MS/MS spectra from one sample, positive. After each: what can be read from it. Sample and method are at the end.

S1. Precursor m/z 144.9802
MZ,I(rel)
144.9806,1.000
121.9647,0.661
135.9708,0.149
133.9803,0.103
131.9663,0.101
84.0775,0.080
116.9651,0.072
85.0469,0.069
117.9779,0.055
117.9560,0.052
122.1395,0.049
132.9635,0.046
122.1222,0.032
Likely inorganic or metal-containing ion. Estimated probability 0.80. Eluted at 12.5 min.

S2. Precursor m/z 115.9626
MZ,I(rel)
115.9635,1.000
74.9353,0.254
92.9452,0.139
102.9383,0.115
Likely inorganic or metal-containing ion. A better scan would help confirm this. Estimated probability 0.76. Eluted at 12.3 min.

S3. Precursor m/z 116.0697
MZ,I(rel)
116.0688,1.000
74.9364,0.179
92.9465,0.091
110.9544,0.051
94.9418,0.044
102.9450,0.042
The ion is C5H10NO2+. Eluted at 12.6 min.

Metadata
Sample origin: Citrus sinensis
Acquired on: maXis 4G
Preparation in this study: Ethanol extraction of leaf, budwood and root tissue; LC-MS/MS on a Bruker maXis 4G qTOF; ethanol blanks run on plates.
Extract: ethanol
Genotype: rootstock Sour Orange
Disease rating: 3
Setting: orchard grove
Strain: Parson Brown scion
Health: Sick
Material: Budwood
Project: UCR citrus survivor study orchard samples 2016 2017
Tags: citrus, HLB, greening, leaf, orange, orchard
